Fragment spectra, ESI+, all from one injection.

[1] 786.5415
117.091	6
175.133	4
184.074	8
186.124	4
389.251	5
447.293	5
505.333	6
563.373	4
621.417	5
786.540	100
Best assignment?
Tentative composition C44H78NNaO7P+. This ion alone may not settle the call. RT = 577 s.
Peak formulas, by exact mass: 786.540 C44H78NNaO7P+ precursor; 186.124 C11H17NNa+; 175.133 C9H19O3+; 117.091 C6H13O2+

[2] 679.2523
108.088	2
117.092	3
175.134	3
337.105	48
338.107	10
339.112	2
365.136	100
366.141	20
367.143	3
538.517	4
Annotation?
Ranked ion formulas (unconfirmed): C29H43O18+ 0.11. RT = 544 s

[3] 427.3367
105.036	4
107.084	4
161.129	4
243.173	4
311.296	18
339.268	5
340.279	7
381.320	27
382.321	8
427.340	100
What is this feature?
Ranked ion formulas (unconfirmed): C27H43N2O2+ 0.11. RT = 481 s

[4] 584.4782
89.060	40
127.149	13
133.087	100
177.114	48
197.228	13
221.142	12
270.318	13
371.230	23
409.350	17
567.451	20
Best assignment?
Tentatively CCCCCCCCCCCCCCOCCOCCOCCOCCOCCOCCOCCOCCO or a related isomer (C30H62O9, [M+NH4]+). This scan alone may not settle the call. RT = 471 s.
Structure candidates for C30H62O9 [M+NH4]+, most likely first: 54% CCCCCCCCCCCCCCOCCOCCOCCOCCOCCOCCOCCOCCO; 46% none of these
Peak formulas, by exact mass: 567.451 C30H63O9+ loss of NH3; 371.230 C16H35O9+; 270.318 C18H40N+; 197.228 C14H29+; 177.114 C8H17O4+; 133.087 C6H13O3+; 127.149 C9H19+; 89.060 C4H9O2+

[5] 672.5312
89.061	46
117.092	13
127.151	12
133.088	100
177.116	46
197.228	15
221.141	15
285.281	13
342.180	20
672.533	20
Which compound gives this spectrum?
Tentative composition C34H74NO11+. RT = 470 s.
Peak formulas, by exact mass: 672.533 C34H74NO11+ precursor; 342.180 C13H28NO9+; 285.281 C18H37O2+; 221.141 C10H21O5+; 197.228 C14H29+; 133.088 C6H13O3+; 117.092 C6H13O2+; 89.061 C4H9O2+

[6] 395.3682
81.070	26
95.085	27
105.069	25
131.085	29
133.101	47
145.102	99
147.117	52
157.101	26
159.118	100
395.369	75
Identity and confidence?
Tentative composition C29H47+. Likely class: Steroids and steroid derivatives. RT = 554 s.
Structure candidates, most likely first: 19% Ikshusterol, CCC(CCC(C)C1CCC2C3C(O)C=C4CC(O)CCC4(C)C3CCC12C)C(C)C as [M+H-2H2O]+; 4% Stigmast-4-ene-3,6-diol, CCC(CCC(C)C1CCC2C3CC(O)C4=CC(O)CCC4(C)C3CCC12C)C(C)C as [M+H-2H2O]+; 4% CCC(CCC(C)C1CCC2C3C=CC4=CC=CCC4(C)C3CCC12C)C(C)C as [M+H]+; 73% none of these
Peak formulas, by exact mass: 395.369 C29H47+ precursor; 159.118 C12H15+; 157.101 C12H13+; 147.117 C11H15+; 145.102 C11H13+; 133.101 C10H13+; 131.085 C10H11+; 105.069 C8H9+; 95.085 C7H11+; 81.070 C6H9+

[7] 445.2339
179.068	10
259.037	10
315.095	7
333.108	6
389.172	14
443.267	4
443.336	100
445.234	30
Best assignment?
Tentative composition C20H39NaO7P+. Much of the strong signal is not assigned to this ion. RT = 585 s

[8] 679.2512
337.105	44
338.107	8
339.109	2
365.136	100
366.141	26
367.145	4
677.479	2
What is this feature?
Ranked ion formulas (unconfirmed): C29H43O18+ 0.19. RT = 583 s

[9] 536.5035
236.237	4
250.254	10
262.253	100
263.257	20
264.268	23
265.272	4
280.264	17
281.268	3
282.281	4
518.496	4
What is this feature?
Tentatively the lipid Cer 34:2;O2 (C34H65NO3, [M+H]+). RT = 622 s.
Peak formulas, by exact mass: 280.264 C18H34NO+; 264.268 C18H34N+; 262.253 C18H32N+; 250.254 C17H32N+; 236.237 C16H30N+

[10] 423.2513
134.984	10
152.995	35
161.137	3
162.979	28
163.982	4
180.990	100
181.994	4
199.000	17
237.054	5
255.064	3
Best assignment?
Tentatively dibutyl 2-dibutoxyphosphorylbutanedioate, CCCCOC(=O)CC(C(=O)OCCCC)P(=O)(OCCCC)OCCCC (C20H39O7P, [M+H]+). Likely class: Organic phosphonic acids and derivatives. RT = 608 s.
Structure candidates for C20H39O7P [M+H]+, most likely first: 64% dibutyl 2-dibutoxyphosphorylbutanedioate, CCCCOC(=O)CC(C(=O)OCCCC)P(=O)(OCCCC)OCCCC; 36% none of these
Peak formulas, by exact mass: 237.054 C8H14O6P+; 199.000 C4H8O7P+; 180.990 C4H6O6P+; 162.979 C4H4O5P+; 152.995 C3H6O5P+; 134.984 C3H4O4P+

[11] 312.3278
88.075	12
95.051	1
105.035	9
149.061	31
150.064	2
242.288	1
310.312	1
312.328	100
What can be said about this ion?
Ion formula C20H42NO+; adduct and structure open. This scan alone may not settle the call. RT = 533 s

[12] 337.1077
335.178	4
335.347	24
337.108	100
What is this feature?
Tentative composition C18H18NaO5+. This scan alone may not settle the call. RT = 482 s

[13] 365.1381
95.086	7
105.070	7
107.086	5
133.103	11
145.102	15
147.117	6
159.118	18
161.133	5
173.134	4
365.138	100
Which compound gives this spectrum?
Tentative composition C22H21O5+. RT = 526 s.
Peak formulas, by exact mass: 365.138 C22H21O5+ precursor; 159.118 C12H15+; 147.117 C11H15+; 145.102 C11H13+; 133.103 C10H13+; 107.086 C8H11+; 105.070 C8H9+; 95.086 C7H11+

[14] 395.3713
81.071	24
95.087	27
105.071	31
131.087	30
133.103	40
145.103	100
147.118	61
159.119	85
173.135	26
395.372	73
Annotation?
Tentative composition C29H47+. Likely class: Steroids and steroid derivatives. RT = 468 s.
Structure candidates, most likely first: 19% Ikshusterol, CCC(CCC(C)C1CCC2C3C(O)C=C4CC(O)CCC4(C)C3CCC12C)C(C)C as [M+H-2H2O]+; 4% Stigmast-4-ene-3,6-diol, CCC(CCC(C)C1CCC2C3CC(O)C4=CC(O)CCC4(C)C3CCC12C)C(C)C as [M+H-2H2O]+; 4% CCC(CCC(C)C1CCC2C3C=CC4=CC=CCC4(C)C3CCC12C)C(C)C as [M+H]+; 73% none of these
Peak formulas, by exact mass: 395.372 C29H47+ precursor; 173.135 C13H17+; 159.119 C12H15+; 147.118 C11H15+; 145.103 C11H13+; 133.103 C10H13+; 131.087 C10H11+; 105.071 C8H9+; 95.087 C7H11+; 81.071 C6H9+

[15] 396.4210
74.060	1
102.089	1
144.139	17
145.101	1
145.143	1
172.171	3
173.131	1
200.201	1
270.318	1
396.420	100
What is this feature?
Ion C26H54NO+, likely [M+H]+ of C26H53NO; structure open. This scan alone may not settle the call. RT = 621 s.
Structure candidates for C26H53NO [M+H]+, most likely first: 26% N-octyloctadecanamide, CCCCCCCCCCCCCCCCCC(=O)NCCCCCCCC; 13% N-hexadecyldecanamide, CCCCCCCCCCCCCCCCNC(=O)CCCCCCCCC; 9% 16-methyl-N-octylheptadecanamide, CCCCCCCCNC(=O)CCCCCCCCCCCCCCC(C)C; 5% N,N-dimethyltetracosanamide, CCCCCCCCCCCCCCCCCCCCCCCC(=O)N(C)C; 47% none of these
Peak formulas, by exact mass: 396.420 C26H54NO+ precursor; 270.318 C18H40N+; 200.201 C12H26NO+; 172.171 C10H22NO+; 144.139 C8H18NO+; 74.060 C3H8NO+

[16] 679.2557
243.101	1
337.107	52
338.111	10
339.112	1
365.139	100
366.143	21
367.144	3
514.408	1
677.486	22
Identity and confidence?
Ranked ion formulas (unconfirmed): C40H39O10+ 0.13. RT = 485 s

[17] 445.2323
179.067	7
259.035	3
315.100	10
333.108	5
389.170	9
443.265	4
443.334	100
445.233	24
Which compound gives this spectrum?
Tentative composition C20H39NaO7P+. Much of the strong signal is not assigned to this ion. RT = 587 s

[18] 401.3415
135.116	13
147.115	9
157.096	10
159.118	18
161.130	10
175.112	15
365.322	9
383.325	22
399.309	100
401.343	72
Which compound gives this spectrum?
Tentative composition C27H45O2+. RT = 539 s

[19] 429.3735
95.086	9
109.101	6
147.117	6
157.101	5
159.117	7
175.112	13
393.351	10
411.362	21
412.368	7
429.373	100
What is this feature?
Tentatively CCC(CCC(C)C1CCC2C3C(=O)C=C4CC(O)CCC4(C)C3CCC12C)C(C)C or a related isomer (C29H48O2, [M+H]+). Likely class: Steroids and steroid derivatives. RT = 564 s.
Structure candidates for C29H48O2 [M+H]+, most likely first: 24% CCC(CCC(C)C1CCC2C3C(=O)C=C4CC(O)CCC4(C)C3CCC12C)C(C)C; 10% 6alpha-hydroxystigmast-4-en-3-one, CCC(CCC(C)C1CCC2C3CC(O)C4=CC(=O)CCC4(C)C3CCC12C)C(C)C; 5% CCC(CCC(C)C1CCC2C3C(C=O)=C4CC(O)CCC4(C)C3CCC12C)C(C)C; 61% none of these
Peak formulas, by exact mass: 429.373 C29H49O2+ precursor; 411.362 C29H47O+ loss of H2O; 393.351 C29H45+ loss of 2 H2O; 175.112 C12H15O+; 159.117 C12H15+; 157.101 C12H13+; 147.117 C11H15+; 109.101 C8H13+; 95.086 C7H11+

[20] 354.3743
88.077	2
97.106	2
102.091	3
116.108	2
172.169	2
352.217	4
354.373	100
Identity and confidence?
Ion C23H48NO+, likely [M+H]+ of C23H47NO; structure open. Likely class: Fatty Acyls. This scan alone may not settle the call. RT = 604 s.
Structure candidates for C23H47NO [M+H]+, most likely first: 10% N,N-dimethylhenicosanamide, CCCCCCCCCCCCCCCCCCCCC(=O)N(C)C; 3% N-methyldocosanamide, CCCCCCCCCCCCCCCCCCCCCC(=O)NC; 87% none of these
Peak formulas, by exact mass: 354.373 C23H48NO+ precursor; 172.169 C10H22NO+; 116.108 C6H14NO+; 102.091 C5H12NO+; 88.077 C4H10NO+

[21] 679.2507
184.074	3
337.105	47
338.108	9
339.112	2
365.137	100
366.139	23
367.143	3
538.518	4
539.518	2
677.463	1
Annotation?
Ranked ion formulas (unconfirmed): C29H43O18+ 0.20. RT = 553 s

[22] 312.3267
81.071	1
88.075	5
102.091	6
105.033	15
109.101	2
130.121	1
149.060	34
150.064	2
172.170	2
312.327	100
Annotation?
Ion C20H42NO+, likely [M+H]+ of C20H41NO; structure open. RT = 549 s

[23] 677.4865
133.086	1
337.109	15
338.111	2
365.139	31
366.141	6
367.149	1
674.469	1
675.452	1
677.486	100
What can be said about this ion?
Tentative composition C34H70NaO11+. This ion alone may not settle the call. RT = 469 s

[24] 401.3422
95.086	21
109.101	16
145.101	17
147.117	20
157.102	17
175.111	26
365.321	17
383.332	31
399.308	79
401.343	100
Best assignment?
Ion C27H45O2+, likely [M+H]+ of C27H44O2; structure open. Likely class: Steroids and steroid derivatives. This scan alone may not settle the call. RT = 537 s.
Structure candidates for C27H44O2 [M+H]+, most likely first: 37% 7-Oxocholesterol, CC(C)CCCC(C)C1CCC2C3C(=O)C=C4CC(O)CCC4(C)C3CCC12C; 7% 5.alpha.Cholest-7-ene-3.beta.ol-6-one, CC(C)CCCC(C)C1CCC2C3=CC(=O)C4CC(O)CCC4(C)C3CCC21C; 6% C=C1CCC(O)CC1=CC=C1CC(O)CC2(C)C1CCC2C(C)CCCC(C)C; 5% CC(C)CCCC(C)C1CCC2C3=C(C(=O)CC21C)C1(C)CCC(O)CC1CC3; 5% Colestolone, CC(C)CCCC(C)C1CC(=O)C2=C3CCC4CC(O)CCC4(C)C3CCC21C; 40% none of these
Peak formulas, by exact mass: 401.343 C27H45O2+ precursor; 383.332 C27H43O+ loss of H2O; 365.321 C27H41+ loss of 2 H2O; 175.111 C12H15O+; 157.102 C12H13+; 147.117 C11H15+; 145.101 C11H13+; 109.101 C8H13+; 95.086 C7H11+

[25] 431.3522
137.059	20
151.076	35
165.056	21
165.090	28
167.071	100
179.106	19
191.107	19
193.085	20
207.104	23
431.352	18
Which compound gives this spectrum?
Ion C28H47O3+, likely [M+H]+ of C28H46O3; structure open. RT = 608 s.
Structure candidates for C28H46O3 [M+H]+, most likely first: 11% CC1=C(C)C2=C(CCC(C)(CCCC(C)CCCC(C)CCCC(C)C)O2)C(=O)C1=O; 6% CC(=CCC1=C(O)C(C)=C(C)C(=O)C1=O)CCCC(C)CCCC(C)CCCC(C)C; 5% Cc1c(O)cc2c(c1C)OC(C)(CCCC(C)CCCC(C)CCCC(C)C)CC2=O; 3% Cc1c(O)cc2c(c1C=O)OC(C)(CCCC(C)CCCC(C)CCCC(C)C)CC2; 75% none of these
Peak formulas, by exact mass: 431.352 C28H47O3+ precursor; 207.104 C12H15O3+; 193.085 C11H13O3+; 191.107 C12H15O2+; 179.106 C11H15O2+; 167.071 C9H11O3+; 165.090 C10H13O2+; 165.056 C9H9O3+; 151.076 C9H11O2+; 137.059 C8H9O2+

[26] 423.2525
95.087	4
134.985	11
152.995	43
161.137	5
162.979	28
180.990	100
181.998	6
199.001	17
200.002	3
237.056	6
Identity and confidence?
Ion C20H40O7P+, likely [M+H]+ of C20H39O7P; structure open. This scan alone may not settle the call. RT = 609 s.
Structure candidates for C20H39O7P [M+H]+, most likely first: 30% dibutyl 2-dibutoxyphosphorylbutanedioate, CCCCOC(=O)CC(C(=O)OCCCC)P(=O)(OCCCC)OCCCC; 11% (1,4-dioctoxy-1,4-dioxobutan-2-yl)phosphonic acid, CCCCCCCCOC(=O)CC(C(=O)OCCCCCCCC)P(=O)(O)O; 59% none of these
Peak formulas, by exact mass: 237.056 C8H14O6P+; 199.001 C4H8O7P+; 180.990 C4H6O6P+; 162.979 C4H4O5P+; 152.995 C3H6O5P+; 134.985 C3H4O4P+

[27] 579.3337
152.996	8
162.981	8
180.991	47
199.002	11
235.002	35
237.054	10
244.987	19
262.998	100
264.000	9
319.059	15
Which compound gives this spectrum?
Ion C28H52O10P+, likely [M+H]+ of C28H51O10P; structure open. This scan alone may not settle the call. RT = 496 s.
Structure candidates for C28H51O10P [M+H]+, most likely first: 13% CCCCOC(=O)CC(C(=O)OCCCC)P(=O)(OCCCC)C(CC(=O)OCCCC)C(=O)OCCCC (in silico); 87% none of these
Peak formulas, by exact mass: 244.987 C8H6O7P+; 180.991 C4H6O6P+; 162.981 C4H4O5P+; 152.996 C3H6O5P+

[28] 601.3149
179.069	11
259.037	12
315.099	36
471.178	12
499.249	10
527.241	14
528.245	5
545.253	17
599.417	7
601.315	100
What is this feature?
Ion C28H51NaO10P+, likely [M+Na]+ of C28H51O10P; structure open. This scan alone may not settle the call. RT = 493 s.
Peak formulas, by exact mass: 601.315 C28H51NaO10P+ precursor; 545.253 C24H43NaO10P+ loss of C4H8; 527.241 C24H41NaO9P+ loss of C4H10O; 471.178 C20H33NaO9P+

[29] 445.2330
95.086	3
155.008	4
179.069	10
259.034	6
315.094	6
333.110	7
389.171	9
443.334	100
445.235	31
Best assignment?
Tentative composition C20H39NaO7P+. Much of the strong signal is not assigned to this ion. RT = 576 s

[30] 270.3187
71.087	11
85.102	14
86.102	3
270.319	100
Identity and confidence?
Ion formula C18H40N+; adduct and structure open. Likely class: Organonitrogen compounds. This scan alone may not settle the call. RT = 466 s.
Peak formulas, by exact mass: 270.319 C18H40N+ precursor; 85.102 C6H13+; 71.087 C5H11+

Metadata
Species: Homo sapiens
MS platform: maXis
Study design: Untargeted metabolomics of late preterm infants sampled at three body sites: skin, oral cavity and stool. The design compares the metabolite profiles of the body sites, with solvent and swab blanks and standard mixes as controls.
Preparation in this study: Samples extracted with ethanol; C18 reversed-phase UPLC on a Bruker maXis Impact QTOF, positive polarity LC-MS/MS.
Method: C18 RP-UPLC maXis Impact positive mode
Material: feces
Clinical group: healthy late preterm infant
